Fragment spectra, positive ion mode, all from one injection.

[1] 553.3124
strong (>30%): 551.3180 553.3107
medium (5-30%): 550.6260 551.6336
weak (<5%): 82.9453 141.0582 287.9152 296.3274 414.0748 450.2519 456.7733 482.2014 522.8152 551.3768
Tentative composition C28H50KO8+. Another ion of the same compound would help confirm this. RT 14.0 min.

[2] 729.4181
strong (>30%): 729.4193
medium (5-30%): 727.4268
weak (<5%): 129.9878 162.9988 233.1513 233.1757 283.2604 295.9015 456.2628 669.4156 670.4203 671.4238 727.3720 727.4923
Ion formula C36H66KO12+; adduct and structure open. Another ion of the same compound would help confirm this. RT 14.0 min.

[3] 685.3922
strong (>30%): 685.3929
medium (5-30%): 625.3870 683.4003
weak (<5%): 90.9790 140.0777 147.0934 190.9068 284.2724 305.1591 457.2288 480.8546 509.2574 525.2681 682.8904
Ion formula C34H62KO11+; adduct and structure open. Another ion of the same compound would help confirm this. RT 14.1 min.

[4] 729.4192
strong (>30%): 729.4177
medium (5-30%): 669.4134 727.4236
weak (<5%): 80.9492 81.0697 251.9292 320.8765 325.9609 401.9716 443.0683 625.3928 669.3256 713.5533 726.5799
Ion formula C36H66KO12+; adduct and structure open. Another ion of the same compound would help confirm this. RT 14.0 min.

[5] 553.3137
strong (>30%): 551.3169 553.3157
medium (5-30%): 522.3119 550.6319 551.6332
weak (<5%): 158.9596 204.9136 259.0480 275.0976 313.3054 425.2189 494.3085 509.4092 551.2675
Tentative composition C28H50KO8+. Another ion of the same compound would help confirm this. RT 14.0 min.

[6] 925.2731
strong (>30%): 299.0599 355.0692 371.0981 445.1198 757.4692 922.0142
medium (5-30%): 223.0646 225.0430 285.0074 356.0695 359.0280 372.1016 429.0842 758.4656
Likely siloxane background ion. A better scan would help confirm this. Estimated probability 0.93. RT 14.0 min.

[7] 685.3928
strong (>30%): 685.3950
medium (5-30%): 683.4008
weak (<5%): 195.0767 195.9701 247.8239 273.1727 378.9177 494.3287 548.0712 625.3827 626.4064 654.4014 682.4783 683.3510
Ion formula C34H62KO11+; adduct and structure open. Another ion of the same compound would help confirm this. RT 14.0 min.

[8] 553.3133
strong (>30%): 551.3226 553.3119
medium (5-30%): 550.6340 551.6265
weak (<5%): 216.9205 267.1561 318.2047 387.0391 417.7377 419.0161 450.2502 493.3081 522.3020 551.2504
Tentative composition C28H50KO8+. Another ion of the same compound would help confirm this. RT 14.1 min.

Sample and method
Organism: Citrus sinensis
Instrument: maXis 4G
This injection: extract: ethanol (100%); material: leaf
Title: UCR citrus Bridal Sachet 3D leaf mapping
Tags: citrus, orange, HLB, greening, leaf
